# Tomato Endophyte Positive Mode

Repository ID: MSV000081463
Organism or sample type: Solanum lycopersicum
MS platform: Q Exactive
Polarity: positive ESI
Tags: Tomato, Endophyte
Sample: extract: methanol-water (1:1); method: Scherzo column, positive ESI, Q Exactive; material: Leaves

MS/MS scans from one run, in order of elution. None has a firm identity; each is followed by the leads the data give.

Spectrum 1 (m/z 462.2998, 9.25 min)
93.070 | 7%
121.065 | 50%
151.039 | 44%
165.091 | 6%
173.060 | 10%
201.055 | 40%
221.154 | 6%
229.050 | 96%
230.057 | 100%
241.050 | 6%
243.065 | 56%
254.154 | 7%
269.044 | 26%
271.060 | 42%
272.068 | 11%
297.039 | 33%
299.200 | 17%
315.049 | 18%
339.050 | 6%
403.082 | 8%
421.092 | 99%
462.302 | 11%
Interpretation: Small ions: 121.065 C8H9O+, 93.070 C7H9+.

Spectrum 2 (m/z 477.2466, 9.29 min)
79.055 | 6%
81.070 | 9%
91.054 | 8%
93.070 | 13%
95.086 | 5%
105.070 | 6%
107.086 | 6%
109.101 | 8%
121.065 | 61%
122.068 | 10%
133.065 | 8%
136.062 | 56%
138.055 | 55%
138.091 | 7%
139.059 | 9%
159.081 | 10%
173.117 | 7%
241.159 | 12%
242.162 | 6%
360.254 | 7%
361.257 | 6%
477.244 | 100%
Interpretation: Small ions: 138.055 C7H8NO2+, 136.062 C5H6N5+, 121.065 C8H9O+, 109.101 C8H13+, 107.086 C8H11+, 105.070 C8H9+, 95.086 C7H11+, 93.070 C7H9+, 91.054 C7H7+, 81.070 C6H9+, 79.055 C6H7+. Often a marker: 136.062 (protonated adenine); isomers are possible.

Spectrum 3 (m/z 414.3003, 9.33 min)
70.065 | 5% = C4H8N+
81.070 | 6% = C6H9+
91.054 | 7% = C7H7+
93.070 | 14% = C7H9+
95.086 | 5% = C7H11+
103.054 | 5% = C8H7+
107.049 | 15% = C7H7O+
107.086 | 5% = C8H11+
121.065 | 60% = C8H9O+
121.101 | 6% = C9H13+
126.128 | 9% = C8H16N+
133.101 | 5% = C10H13+
147.117 | 5% = C11H15+
150.128 | 5% = C10H16N+
157.101 | 9% = C12H13+
159.117 | 6% = C12H15+
253.195 | 11% = C19H25+
271.205 | 6% = C19H27O+
294.243 | 19% = C18H32NO2+
306.242 | 9% = C19H32NO2+
396.327 | 14%
414.300 | 100% = C26H40NO3+ precursor
Interpretation: Ion C26H40NO3+, likely [M+H]+ of C26H39NO3; structure open.

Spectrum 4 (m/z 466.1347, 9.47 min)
85.028 | 6% = C4H5O2+
91.054 | 3%
93.070 | 3%
97.028 | 3%
121.065 | 14% = C8H9O+
127.039 | 4% = C6H7O3+
137.060 | 4%
161.060 | 100% = C10H9O2+
181.065 | 6% = C13H9O+
185.060 | 3%
209.060 | 4%
218.081 | 7% = C12H12NO3+
226.063 | 3%
241.086 | 6% = C15H13O3+
269.081 | 14% = C16H13O4+
271.060 | 4% = C15H11O5+
273.112 | 3%
286.083 | 4%
288.099 | 3%
301.107 | 81% = C17H17O5+
329.102 | 11% = C18H17O6+
447.348 | 4%
Interpretation: Ion formula probably C21H24NO11+.

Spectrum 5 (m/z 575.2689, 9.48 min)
79.054 | 12% = C6H7+
81.034 | 22% = C5H5O+
81.070 | 24% = C6H9+
83.049 | 11% = C5H7O+
85.029 | 21% = C4H5O2+
91.054 | 19% = C7H7+
93.070 | 29% = C7H9+
95.086 | 10% = C7H11+
97.029 | 21% = C5H5O2+
107.086 | 10% = C8H11+
121.065 | 100% = C8H9O+
122.068 | 12%
127.039 | 14% = C6H7O3+
133.101 | 10% = C10H13+
149.133 | 12% = C11H17+
159.117 | 11% = C12H15+
195.138 | 14% = C12H19O2+
269.175 | 24% = C15H25O4+
413.218 | 15% = C21H33O8+
447.346 | 11%
539.246 | 17%
575.263 | 13%
Interpretation: Ion formula probably C27H43O13+.

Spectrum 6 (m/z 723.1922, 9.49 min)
85.029 | 20% = C4H5O2+
97.028 | 8% = C5H5O2+
121.065 | 5% = C8H9O+
401.065 | 9% = C23H13O7+
414.073 | 12% = C24H14O7+•
425.062 | 5%
439.081 | 7% = C26H15O7+
442.068 | 4%
443.076 | 8% = C25H15O8+
444.084 | 12% = C25H16O8+•
445.092 | 9% = C25H17O8+
457.093 | 6% = C26H17O8+
471.108 | 22% = C27H19O8+
481.091 | 5% = C28H17O8+
483.107 | 8% = C28H19O8+
486.094 | 6%
489.118 | 22% = C27H21O9+
499.102 | 38% = C28H19O9+
501.120 | 6% = C28H21O9+
518.121 | 4%
543.129 | 22% = C30H23O10+
561.140 | 100% = C30H25O11+
Interpretation: Ion formula probably C36H35O16+.

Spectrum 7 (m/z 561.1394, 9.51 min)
81.070 | 6% = C6H9+
93.070 | 7% = C7H9+
119.086 | 6% = C9H11+
121.065 | 26% = C8H9O+
401.066 | 12% = C23H13O7+
413.063 | 7%
414.074 | 16% = C24H14O7+•
425.063 | 10%
439.084 | 7% = C26H15O7+
442.068 | 6% = C25H14O8+•
443.076 | 10% = C25H15O8+
444.084 | 16% = C25H16O8+•
445.093 | 11% = C25H17O8+
457.092 | 11% = C26H17O8+
471.107 | 22% = C27H19O8+
483.111 | 9%
486.096 | 10% = C27H18O9+•
489.119 | 19% = C27H21O9+
499.103 | 35% = C28H19O9+
501.117 | 9% = C28H21O9+
543.129 | 13% = C30H23O10+
561.140 | 100% = C30H25O11+ precursor
Interpretation: Ion formula probably C30H25O11+.

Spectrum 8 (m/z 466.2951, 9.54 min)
81.070 | 2%
91.054 | 7% = C7H7+
93.070 | 12% = C7H9+
95.049 | 4% = C6H7O+
103.054 | 7% = C8H7+
118.065 | 3% = C8H8N+
121.065 | 82% = C8H9O+
132.081 | 3%
146.096 | 9% = C10H12N+
148.112 | 2%
161.060 | 14% = C10H9O2+
238.123 | 3%
252.138 | 3%
269.080 | 3%
270.184 | 2%
300.195 | 9% = C19H26NO2+
301.107 | 18%
328.228 | 3%
329.100 | 2%
346.238 | 16% = C21H32NO3+
447.347 | 3%
466.295 | 100% = C29H40NO4+ precursor
Interpretation: Ion formula probably C29H40NO4+.

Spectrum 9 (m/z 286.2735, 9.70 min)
71.086 | 2%
79.054 | 5% = C6H7+
81.070 | 8% = C6H9+
82.065 | 4%
83.086 | 7% = C6H11+
93.070 | 4% = C7H9+
95.086 | 7% = C7H11+
97.101 | 4%
107.086 | 3%
109.101 | 4%
121.101 | 3%
238.253 | 15% = C16H32N+
250.253 | 11% = C17H32N+
268.263 | 100% = C17H34NO+
Interpretation: Ion C17H36NO2+, likely [M+H]+ of C17H35NO2; structure open. Likely class: Organooxygen compounds.

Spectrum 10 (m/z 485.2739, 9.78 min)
79.054 | 22% = C6H7+
81.070 | 26% = C6H9+
85.028 | 21% = C4H5O2+
91.054 | 24% = C7H7+
93.070 | 39% = C7H9+
95.086 | 20% = C7H11+
105.070 | 36% = C8H9+
107.086 | 29% = C8H11+
119.086 | 42% = C9H11+
121.101 | 31% = C9H13+
131.086 | 24% = C10H11+
133.101 | 81% = C10H13+
135.117 | 29% = C10H15+
145.101 | 31% = C11H13+
147.117 | 64% = C11H15+
157.101 | 23% = C12H13+
159.117 | 19% = C12H15+
171.117 | 28% = C13H15+
189.164 | 22% = C14H21+
213.164 | 69% = C16H21+
231.175 | 84% = C16H23O+
323.221 | 100% = C19H31O4+
Interpretation: Tentatively the lipid MGMG 16:4 (C25H40O9, [M+H]+).

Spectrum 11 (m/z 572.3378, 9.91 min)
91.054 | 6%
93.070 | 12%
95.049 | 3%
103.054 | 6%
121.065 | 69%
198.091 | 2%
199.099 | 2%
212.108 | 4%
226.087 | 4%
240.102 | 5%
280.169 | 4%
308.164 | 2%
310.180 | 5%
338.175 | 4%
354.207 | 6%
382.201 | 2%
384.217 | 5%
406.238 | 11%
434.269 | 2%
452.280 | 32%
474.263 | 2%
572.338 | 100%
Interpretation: Formula candidates: C36H46NO5+ 0.62. Under C36H46NO5+: main product ions: 452.280 C28H38NO4+, 406.238 C26H32NO3+, 384.217 C23H30NO4+, 354.207 C22H28NO3+, 338.175 C21H24NO3+, 310.180 C20H24NO2+, 280.169 C19H22NO+, 240.102 C15H14NO2+, 226.087 C14H12NO2+, 212.108 C14H14NO+, 121.065 C8H9O+, 103.054 C8H7+, 95.049 C6H7O+, 93.070 C7H9+, 91.054 C7H7+.

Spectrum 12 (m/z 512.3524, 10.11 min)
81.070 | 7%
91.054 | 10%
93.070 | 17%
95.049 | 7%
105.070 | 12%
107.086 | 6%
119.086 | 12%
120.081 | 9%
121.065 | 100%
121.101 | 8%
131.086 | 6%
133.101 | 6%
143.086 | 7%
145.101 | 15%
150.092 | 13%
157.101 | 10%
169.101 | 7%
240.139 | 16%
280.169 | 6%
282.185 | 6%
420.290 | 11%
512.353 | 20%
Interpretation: Formula candidates: C35H46NO2+ 0.88. Under C35H46NO2+: assigned ions: 420.290 C28H38NO2+, 282.185 C19H24NO+, 280.169 C19H22NO+, 240.139 C16H18NO+, 169.101 C13H13+, 157.101 C12H13+, 150.092 C9H12NO+, 145.101 C11H13+, 143.086 C11H11+, 133.101 C10H13+, 131.086 C10H11+, 121.101 C9H13+, 121.065 C8H9O+, 120.081 C8H10N+, 119.086 C9H11+, 107.086 C8H11+, 105.070 C8H9+, 95.049 C6H7O+, 93.070 C7H9+, 91.054 C7H7+, 81.070 C6H9+.

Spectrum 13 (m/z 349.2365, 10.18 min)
79.054 | 73% = C6H7+
81.070 | 47% = C6H9+
91.054 | 46% = C7H7+
93.070 | 51% = C7H9+
95.086 | 32% = C7H11+
97.101 | 19% = C7H13+
105.070 | 68% = C8H9+
107.086 | 100% = C8H11+
109.101 | 20% = C8H13+
117.070 | 18% = C9H9+
119.086 | 46% = C9H11+
121.101 | 24% = C9H13+
131.086 | 32% = C10H11+
133.101 | 45% = C10H13+
145.101 | 89% = C11H13+
147.117 | 45% = C11H15+
149.096 | 29% = C10H13O+
159.117 | 30% = C12H15+
239.180 | 18% = C18H23+
257.190 | 51% = C18H25O+
275.200 | 88% = C18H27O2+
349.237 | 54% = C21H33O4+ precursor
Interpretation: Tentatively the lipid MG 18:4;O (C21H34O5, [M+H-H2O]+).

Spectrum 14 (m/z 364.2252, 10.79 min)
79.054 | 18% = C6H7+
81.070 | 25% = C6H9+
83.086 | 10% = C6H11+
91.054 | 16% = C7H7+
93.070 | 18% = C7H9+
95.086 | 14% = C7H11+
97.101 | 9% = C7H13+
105.070 | 18% = C8H9+
107.086 | 44% = C8H11+
109.101 | 67% = C8H13+
119.086 | 20% = C9H11+
121.101 | 8% = C9H13+
125.096 | 9% = C8H13O+
133.101 | 17% = C10H13+
145.101 | 10% = C11H13+
147.117 | 12% = C11H15+
155.107 | 32% = C9H15O2+
159.117 | 9% = C12H15+
173.118 | 100% = C9H17O3+
189.112 | 15% = C9H17O4+
275.200 | 68%
346.135 | 9%
Interpretation: Ion formula probably C18H35ClNO4+.

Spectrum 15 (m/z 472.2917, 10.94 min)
79.054 | 5% = C6H7+
81.034 | 6% = C5H5O+
81.070 | 9% = C6H9+
83.086 | 4% = C6H11+
91.054 | 4%
93.070 | 4% = C7H9+
95.049 | 4% = C6H7O+
95.086 | 4%
97.101 | 3%
105.070 | 3%
107.086 | 5% = C8H11+
119.086 | 3%
121.065 | 4%
123.081 | 4% = C8H11O+
133.101 | 3%
136.062 | 100% = C5H6N5+
151.076 | 3%
193.122 | 12% = C12H17O2+
239.164 | 5% = C14H23O3+
273.185 | 3%
319.227 | 11% = C20H31O3+
472.293 | 22% = C25H38N5O4+ precursor
Interpretation: Ion C25H38N5O4+, likely [M+H]+ of C25H37N5O4; structure open.

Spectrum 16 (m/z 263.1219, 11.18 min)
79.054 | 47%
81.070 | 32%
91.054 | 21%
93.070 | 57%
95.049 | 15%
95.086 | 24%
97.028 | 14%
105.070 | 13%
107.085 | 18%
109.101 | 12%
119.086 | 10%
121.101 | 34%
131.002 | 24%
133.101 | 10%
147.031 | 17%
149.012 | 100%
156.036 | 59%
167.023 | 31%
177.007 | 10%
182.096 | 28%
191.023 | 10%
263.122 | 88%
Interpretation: Small ions: 133.101 C10H13+, 121.101 C9H13+, 119.086 C9H11+, 109.101 C8H13+, 107.085 C8H11+, 105.070 C8H9+, 97.028 C5H5O2+, 95.086 C7H11+, 93.070 C7H9+, 91.054 C7H7+, 81.070 C6H9+, 79.054 C6H7+. Often a marker: 91.054 (benzyl or tropylium); isomers are possible.

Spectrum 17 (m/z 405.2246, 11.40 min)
79.054 | 3% = C6H7+
81.070 | 6% = C6H9+
91.054 | 4% = C7H7+
93.070 | 6% = C7H9+
95.049 | 2%
95.085 | 6% = C7H11+
103.054 | 2%
105.070 | 5% = C8H9+
107.085 | 2% = C8H11+
109.101 | 4% = C8H13+
119.085 | 5% = C9H11+
121.065 | 29% = C8H9O+
122.068 | 13%
133.101 | 3% = C10H13+
135.117 | 2%
193.122 | 7% = C12H17O2+
194.126 | 7%
231.029 | 6%
327.179 | 5% = C15H28NaO6+
373.220 | 17%
387.215 | 53% = C21H32NaO5+
405.224 | 100% = C21H34NaO6+ precursor
Interpretation: Ion formula probably C21H34NaO6+.

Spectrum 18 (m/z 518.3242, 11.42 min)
86.097 | 21% = C5H12N+
104.107 | 2%
125.000 | 14% = C2H6O4P+
184.073 | 100% = C5H15NO4P+
Interpretation: Ion C26H49NO7P+, likely [M+H]+ of C26H48NO7P; structure open.

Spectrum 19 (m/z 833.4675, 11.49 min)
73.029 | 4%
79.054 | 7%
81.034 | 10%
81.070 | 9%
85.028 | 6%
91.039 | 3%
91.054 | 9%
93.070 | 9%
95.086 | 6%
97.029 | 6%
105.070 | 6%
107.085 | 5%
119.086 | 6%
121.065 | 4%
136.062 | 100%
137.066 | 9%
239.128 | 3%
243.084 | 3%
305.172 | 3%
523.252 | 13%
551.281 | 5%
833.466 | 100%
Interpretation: Small ions: 136.062 C5H6N5+, 119.086 C9H11+, 105.070 C8H9+, 97.029 C5H5O2+, 95.086 C7H11+, 93.070 C7H9+, 91.054 C7H7+, 85.028 C4H5O2+, 81.070 C6H9+, 81.034 C5H5O+, 79.054 C6H7+. Often a marker: 136.062 (protonated adenine); isomers are possible.

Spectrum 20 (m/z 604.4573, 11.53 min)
92.049 | 1%
118.065 | 4% = C8H8N+
162.091 | 4% = C10H12NO+
163.099 | 2%
202.159 | 2%
230.154 | 17% = C15H20NO+
248.165 | 1%
292.190 | 64% = C17H26NO3+
348.218 | 8% = C20H30NO4+
604.458 | 100% = C36H62NO6+ precursor
Interpretation: Ion formula probably C36H62NO6+.

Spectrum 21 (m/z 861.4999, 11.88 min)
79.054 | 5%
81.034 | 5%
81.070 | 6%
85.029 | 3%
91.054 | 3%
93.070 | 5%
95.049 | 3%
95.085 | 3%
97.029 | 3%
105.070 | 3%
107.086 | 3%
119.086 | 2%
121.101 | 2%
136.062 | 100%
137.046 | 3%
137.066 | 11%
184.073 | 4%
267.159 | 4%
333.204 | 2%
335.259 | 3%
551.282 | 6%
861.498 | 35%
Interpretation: Small ions: 136.062 C5H6N5+, 81.070 C6H9+. Often a marker: 136.062 (protonated adenine); isomers are possible.

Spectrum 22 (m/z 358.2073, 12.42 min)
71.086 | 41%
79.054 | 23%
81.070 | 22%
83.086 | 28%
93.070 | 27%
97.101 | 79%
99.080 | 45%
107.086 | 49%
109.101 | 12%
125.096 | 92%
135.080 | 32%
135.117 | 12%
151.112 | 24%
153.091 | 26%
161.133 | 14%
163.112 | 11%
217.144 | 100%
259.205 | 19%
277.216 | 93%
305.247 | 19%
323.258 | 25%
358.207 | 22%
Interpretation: Small ions: 151.112 C10H15O+, 135.117 C10H15+, 135.080 C9H11O+, 125.096 C8H13O+, 109.101 C8H13+, 107.086 C8H11+, 99.080 C6H11O+, 97.101 C7H13+, 93.070 C7H9+, 83.086 C6H11+, 81.070 C6H9+, 79.054 C6H7+, 71.086 C5H11+.
